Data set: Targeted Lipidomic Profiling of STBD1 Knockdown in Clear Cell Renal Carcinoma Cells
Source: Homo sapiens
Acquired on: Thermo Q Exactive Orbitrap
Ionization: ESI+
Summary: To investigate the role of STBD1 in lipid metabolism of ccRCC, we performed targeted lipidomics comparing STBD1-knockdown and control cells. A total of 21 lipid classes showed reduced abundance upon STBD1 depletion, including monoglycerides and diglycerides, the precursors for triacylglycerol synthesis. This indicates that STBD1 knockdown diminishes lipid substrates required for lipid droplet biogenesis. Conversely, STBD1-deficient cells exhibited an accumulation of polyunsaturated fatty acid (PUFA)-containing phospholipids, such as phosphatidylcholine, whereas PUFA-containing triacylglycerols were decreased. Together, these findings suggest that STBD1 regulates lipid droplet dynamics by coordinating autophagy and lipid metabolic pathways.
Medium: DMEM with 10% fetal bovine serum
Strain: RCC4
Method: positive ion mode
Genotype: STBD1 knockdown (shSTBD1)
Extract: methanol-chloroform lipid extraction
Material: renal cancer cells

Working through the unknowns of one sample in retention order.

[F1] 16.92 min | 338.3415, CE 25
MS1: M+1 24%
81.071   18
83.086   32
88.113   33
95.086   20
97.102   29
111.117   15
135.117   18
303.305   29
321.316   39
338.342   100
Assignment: The ion is C22H44NO+. Likely class: Fatty Acyls. Possibly formed in the source.
Annotated peaks: m/z 81.071 C6H9+; m/z 83.086 C6H11+; m/z 88.113 C5H14N+; m/z 95.086 C7H11+; m/z 97.102 C7H13+; m/z 111.117 C8H15+; m/z 135.117 C10H15+; m/z 338.342 C22H44NO+ (precursor)

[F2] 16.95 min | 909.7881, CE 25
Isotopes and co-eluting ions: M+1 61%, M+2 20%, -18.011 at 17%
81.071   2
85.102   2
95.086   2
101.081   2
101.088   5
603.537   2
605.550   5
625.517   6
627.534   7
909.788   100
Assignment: Tentative composition C57H106NaO6+.
Annotated peaks: m/z 81.071 C6H9+; m/z 85.102 C6H13+; m/z 95.086 C7H11+; m/z 603.537 C39H71O4+; m/z 605.550 C37H74NaO4+; m/z 627.534 C39H72NaO4+; m/z 909.788 C57H106NaO6+ (precursor)

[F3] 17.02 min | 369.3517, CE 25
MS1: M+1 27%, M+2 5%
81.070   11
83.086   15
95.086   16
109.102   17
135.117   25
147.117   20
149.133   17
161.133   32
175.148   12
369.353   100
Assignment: [M+H-2H2O]+ of C27H48O2; a weak lead is 5-beta-cholestan-3-beta,6-beta-diol, CC(C)CCCC(C)C1CCC2C3CC(O)C4CC(O)CCC4(C)C3CCC12C or something close to it. Likely class: Steroids and steroid derivatives.
Annotated peaks: m/z 81.070 C6H9+; m/z 83.086 C6H11+; m/z 95.086 C7H11+; m/z 109.102 C8H13+; m/z 135.117 C10H15+; m/z 147.117 C11H15+; m/z 149.133 C11H17+; m/z 161.133 C12H17+; m/z 175.148 C13H19+; m/z 369.353 C27H45+ (precursor)
Ranked candidates: Cholesterol, CC(C)CCCC(C)C1CCC2C3CC=C4CC(O)CCC4(C)C3CCC12C as [M+H-H2O]+, p=0.30; 5-beta-cholestan-3-beta,6-beta-diol, CC(C)CCCC(C)C1CCC2C3CC(O)C4CC(O)CCC4(C)C3CCC12C as [M+H-2H2O]+, p=0.05; not listed, p=0.65

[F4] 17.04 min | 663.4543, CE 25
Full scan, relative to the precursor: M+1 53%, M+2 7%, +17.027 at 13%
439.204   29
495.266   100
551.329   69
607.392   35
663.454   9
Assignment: Likely Tris(2,4-di-tert-butylphenyl)phosphate, CC(C)(C)c1ccc(OP(=O)(Oc2ccc(C(C)(C)C)cc2C(C)(C)C)Oc2ccc(C(C)(C)C)cc2C(C)(C)C)c(C(C)(C)C)c1 (C42H63O4P, [M+H]+).

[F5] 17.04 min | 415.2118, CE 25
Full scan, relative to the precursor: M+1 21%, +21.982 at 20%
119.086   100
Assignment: The ion is C24H31O6+.
Annotated peaks: m/z 119.086 C9H11+
Ranked candidates: Schizandrin, COc1cc2c(c(OC)c1OC)-c1c(cc(OC)c(OC)c1OC)CC(C)(O)C(C)C2 as [M+H-H2O]+, p=0.30; CCc1ccc(C2OC3COC(c4ccc(CC)cc4)OC3C(C(O)CO)O2)cc1 as [M+H]+, p=0.06; Dimethyldibenzylidene sorbitol, Cc1ccc(C2OC3COC(c4ccc(C)c(C)c4)OC3C(C(O)CO)O2)cc1C as [M+H]+, p=0.04; not listed, p=0.60

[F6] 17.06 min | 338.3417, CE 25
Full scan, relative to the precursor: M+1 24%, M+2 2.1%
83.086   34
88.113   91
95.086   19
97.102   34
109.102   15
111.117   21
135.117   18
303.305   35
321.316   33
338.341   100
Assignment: C22H44NO+; most likely C22H43NO as [M+H]+. No structure assigned. Likely class: Fatty Acyls.
Annotated peaks: m/z 83.086 C6H11+; m/z 88.113 C5H14N+; m/z 95.086 C7H11+; m/z 97.102 C7H13+; m/z 109.102 C8H13+; m/z 111.117 C8H15+; m/z 135.117 C10H15+; m/z 303.305 C22H39+; m/z 338.341 C22H44NO+ (precursor)

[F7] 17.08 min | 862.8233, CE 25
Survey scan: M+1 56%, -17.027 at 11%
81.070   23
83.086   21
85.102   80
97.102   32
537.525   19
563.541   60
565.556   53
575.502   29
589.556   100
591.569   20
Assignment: The ion is C55H108NO5+.

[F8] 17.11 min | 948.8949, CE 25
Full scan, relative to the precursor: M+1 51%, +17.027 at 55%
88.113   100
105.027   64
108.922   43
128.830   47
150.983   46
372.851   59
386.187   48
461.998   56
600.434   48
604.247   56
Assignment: Tentative composition C60H118NO6+.

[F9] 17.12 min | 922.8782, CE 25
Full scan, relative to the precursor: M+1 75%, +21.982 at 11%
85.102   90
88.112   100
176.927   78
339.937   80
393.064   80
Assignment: Tentative composition C58H116NO6+. A better scan would help confirm this.

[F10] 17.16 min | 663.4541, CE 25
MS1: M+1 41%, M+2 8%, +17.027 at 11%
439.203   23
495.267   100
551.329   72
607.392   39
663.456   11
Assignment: Likely Tris(2,4-di-tert-butylphenyl)phosphate, CC(C)(C)c1ccc(OP(=O)(Oc2ccc(C(C)(C)C)cc2C(C)(C)C)Oc2ccc(C(C)(C)C)cc2C(C)(C)C)c(C(C)(C)C)c1 (C42H63O4P, [M+H]+).

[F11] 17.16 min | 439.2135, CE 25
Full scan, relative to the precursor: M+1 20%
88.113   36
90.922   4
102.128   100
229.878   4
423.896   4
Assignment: Low-mass fragments fit 102.128 C6H16N+, 88.113 C5H14N+. Candidate ion formulas, none certain: C27H27N4O2+ (72% of fragment height).

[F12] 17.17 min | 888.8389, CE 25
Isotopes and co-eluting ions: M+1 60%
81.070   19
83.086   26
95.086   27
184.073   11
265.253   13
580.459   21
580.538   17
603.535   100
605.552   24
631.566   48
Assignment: Tentative composition C57H110NO5+.

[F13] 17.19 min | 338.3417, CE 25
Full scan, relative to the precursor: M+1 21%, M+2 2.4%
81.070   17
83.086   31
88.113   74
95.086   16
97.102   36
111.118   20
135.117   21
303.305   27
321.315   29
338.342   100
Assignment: C22H44NO+; most likely C22H43NO as [M+H]+. No structure assigned. Likely class: Fatty Acyls.
Annotated peaks: m/z 81.070 C6H9+; m/z 83.086 C6H11+; m/z 88.113 C5H14N+; m/z 95.086 C7H11+; m/z 97.102 C7H13+; m/z 111.118 C8H15+; m/z 135.117 C10H15+; m/z 338.342 C22H44NO+ (precursor)

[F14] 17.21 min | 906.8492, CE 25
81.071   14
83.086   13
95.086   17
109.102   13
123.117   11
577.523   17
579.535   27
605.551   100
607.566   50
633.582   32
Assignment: The ion is C57H112NO6+. The spectrum may be mixed.

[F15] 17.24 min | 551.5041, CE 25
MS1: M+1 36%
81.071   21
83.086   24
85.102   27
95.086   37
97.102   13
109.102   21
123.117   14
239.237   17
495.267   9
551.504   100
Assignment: The ion is C35H67O4+. Likely class: Glycerolipids.
Annotated peaks: m/z 81.071 C6H9+; m/z 83.086 C6H11+; m/z 85.102 C6H13+; m/z 95.086 C7H11+; m/z 97.102 C7H13+; m/z 109.102 C8H13+; m/z 123.117 C9H15+; m/z 551.504 C35H67O4+ (precursor)

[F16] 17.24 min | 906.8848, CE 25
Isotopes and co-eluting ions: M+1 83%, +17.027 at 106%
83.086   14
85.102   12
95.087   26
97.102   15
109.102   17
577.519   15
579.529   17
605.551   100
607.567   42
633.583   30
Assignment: Low-mass fragments fit 109.102 C8H13+, 97.102 C7H13+, 85.102 C6H13+, 83.086 C6H11+.

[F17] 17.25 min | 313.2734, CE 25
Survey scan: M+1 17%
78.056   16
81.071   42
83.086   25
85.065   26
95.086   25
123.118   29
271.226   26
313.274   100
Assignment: The ion is C19H37O3+. A better scan would help confirm this.
Annotated peaks: m/z 81.071 C6H9+; m/z 83.086 C6H11+; m/z 85.065 C5H9O+; m/z 95.086 C7H11+; m/z 123.118 C9H15+; m/z 313.274 C19H37O3+ (precursor)

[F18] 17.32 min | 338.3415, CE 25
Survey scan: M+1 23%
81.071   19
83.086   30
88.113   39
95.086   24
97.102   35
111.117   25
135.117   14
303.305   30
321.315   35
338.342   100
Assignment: C22H44NO+; most likely C22H43NO as [M+H]+. No structure assigned. Likely class: Fatty Acyls.
Annotated peaks: m/z 81.071 C6H9+; m/z 83.086 C6H11+; m/z 88.113 C5H14N+; m/z 95.086 C7H11+; m/z 97.102 C7H13+; m/z 111.117 C8H15+; m/z 135.117 C10H15+; m/z 338.342 C22H44NO+ (precursor)

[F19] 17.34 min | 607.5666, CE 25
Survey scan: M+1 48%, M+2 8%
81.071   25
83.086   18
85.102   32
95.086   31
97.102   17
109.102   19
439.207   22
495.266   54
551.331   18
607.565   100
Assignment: Low-mass fragments fit 109.102 C8H13+, 97.102 C7H13+, 95.086 C7H11+, 85.102 C6H13+, 83.086 C6H11+, 81.071 C6H9+.

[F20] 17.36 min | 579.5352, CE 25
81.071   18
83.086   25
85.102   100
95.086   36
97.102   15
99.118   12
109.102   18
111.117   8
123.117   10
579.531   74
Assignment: Candidate ion formulas, none certain: C37H71O4+ (70% of fragment height). The first would be C37H70O4 as [M+H]+. If C37H71O4+: fragments: 123.117 C9H15+, 111.117 C8H15+, 109.102 C8H13+, 99.118 C7H15+, 97.102 C7H13+, 95.086 C7H11+, 85.102 C6H13+, 83.086 C6H11+, 81.071 C6H9+. The spectrum may be mixed.

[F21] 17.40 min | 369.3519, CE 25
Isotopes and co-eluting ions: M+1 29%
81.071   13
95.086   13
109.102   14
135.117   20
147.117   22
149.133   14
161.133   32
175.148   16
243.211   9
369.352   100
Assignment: [M+H-H2O]+ of C27H46O; best candidate, uncertain: Cholesterol, CC(C)CCCC(C)C1CCC2C3CC=C4CC(O)CCC4(C)C3CCC12C. Likely class: Steroids and steroid derivatives.
Annotated peaks: m/z 81.071 C6H9+; m/z 95.086 C7H11+; m/z 109.102 C8H13+; m/z 135.117 C10H15+; m/z 147.117 C11H15+; m/z 149.133 C11H17+; m/z 161.133 C12H17+; m/z 175.148 C13H19+; m/z 243.211 C18H27+; m/z 369.352 C27H45+ (precursor)
Ranked candidates for C27H46O [M+H-H2O]+: Cholesterol, CC(C)CCCC(C)C1CCC2C3CC=C4CC(O)CCC4(C)C3CCC12C, p=0.55; not listed, p=0.45

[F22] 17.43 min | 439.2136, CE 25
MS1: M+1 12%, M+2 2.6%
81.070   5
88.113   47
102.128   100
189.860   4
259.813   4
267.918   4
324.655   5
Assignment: Low-mass fragments fit 102.128 C6H16N+, 88.113 C5H14N+.

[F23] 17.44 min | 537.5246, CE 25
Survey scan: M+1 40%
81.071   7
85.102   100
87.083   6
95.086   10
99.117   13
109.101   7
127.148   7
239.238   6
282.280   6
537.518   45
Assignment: Tentative composition C35H69O3+. A better scan would help confirm this.
Annotated peaks: m/z 81.071 C6H9+; m/z 85.102 C6H13+; m/z 95.086 C7H11+; m/z 99.117 C7H15+; m/z 109.101 C8H13+; m/z 127.148 C9H19+; m/z 239.238 C16H31O+

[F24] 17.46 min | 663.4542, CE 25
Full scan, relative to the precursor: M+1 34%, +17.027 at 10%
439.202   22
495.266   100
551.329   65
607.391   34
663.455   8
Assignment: Likely Tris(2,4-di-tert-butylphenyl)phosphate, CC(C)(C)c1ccc(OP(=O)(Oc2ccc(C(C)(C)C)cc2C(C)(C)C)Oc2ccc(C(C)(C)C)cc2C(C)(C)C)c(C(C)(C)C)c1 (C42H63O4P, [M+H]+).

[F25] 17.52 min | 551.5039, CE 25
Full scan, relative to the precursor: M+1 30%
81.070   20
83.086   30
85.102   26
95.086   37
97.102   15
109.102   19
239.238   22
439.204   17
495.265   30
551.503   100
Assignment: Low-mass fragments fit 109.102 C8H13+, 97.102 C7H13+, 95.086 C7H11+, 85.102 C6H13+, 83.086 C6H11+, 81.070 C6H9+.

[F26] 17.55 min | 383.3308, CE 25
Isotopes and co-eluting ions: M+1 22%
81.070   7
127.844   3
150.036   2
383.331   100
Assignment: Tentative composition C27H43O+. Likely class: Steroids and steroid derivatives.
Annotated peaks: m/z 81.070 C6H9+; m/z 383.331 C27H43O+ (precursor)
Ranked candidates for C27H42O [M+H]+: 3,5-cholestadien-7-one, CC(C)CCCC(C)C1CCC2C3C(=O)C=C4C=CCCC4(C)C3CCC12C, p=0.30; not listed, p=0.70

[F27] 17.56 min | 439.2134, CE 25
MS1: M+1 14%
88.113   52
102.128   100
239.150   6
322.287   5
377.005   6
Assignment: Low-mass fragments fit 102.128 C6H16N+, 88.113 C5H14N+. Candidate ion formulas, none certain: C27H27N4O2+ (61% of fragment height).

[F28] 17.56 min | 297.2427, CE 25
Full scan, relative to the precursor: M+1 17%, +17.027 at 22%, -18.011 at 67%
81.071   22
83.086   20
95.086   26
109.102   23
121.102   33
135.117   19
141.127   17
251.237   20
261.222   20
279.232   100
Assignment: The ion is C18H33O3+.
Annotated peaks: m/z 81.071 C6H9+; m/z 83.086 C6H11+; m/z 95.086 C7H11+; m/z 109.102 C8H13+; m/z 121.102 C9H13+; m/z 135.117 C10H15+; m/z 141.127 C9H17O+; m/z 261.222 C18H29O+

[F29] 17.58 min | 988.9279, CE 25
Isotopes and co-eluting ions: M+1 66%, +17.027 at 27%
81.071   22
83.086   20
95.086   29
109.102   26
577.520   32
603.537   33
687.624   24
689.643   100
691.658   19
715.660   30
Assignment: The ion is C63H122NO6+.

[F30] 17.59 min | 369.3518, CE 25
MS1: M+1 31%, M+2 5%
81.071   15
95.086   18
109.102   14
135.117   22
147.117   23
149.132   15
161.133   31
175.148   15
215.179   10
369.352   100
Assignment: [M+H-2H2O]+ of C27H48O2; a weak lead is 5-beta-cholestan-3-beta,6-beta-diol, CC(C)CCCC(C)C1CCC2C3CC(O)C4CC(O)CCC4(C)C3CCC12C or something close to it. Likely class: Steroids and steroid derivatives.
Annotated peaks: m/z 81.071 C6H9+; m/z 95.086 C7H11+; m/z 109.102 C8H13+; m/z 135.117 C10H15+; m/z 147.117 C11H15+; m/z 149.132 C11H17+; m/z 161.133 C12H17+; m/z 175.148 C13H19+; m/z 369.352 C27H45+ (precursor)
Ranked candidates: Cholesterol, CC(C)CCCC(C)C1CCC2C3CC=C4CC(O)CCC4(C)C3CCC12C as [M+H-H2O]+, p=0.30; 5-beta-cholestan-3-beta,6-beta-diol, CC(C)CCCC(C)C1CCC2C3CC(O)C4CC(O)CCC4(C)C3CCC12C as [M+H-2H2O]+, p=0.05; not listed, p=0.65
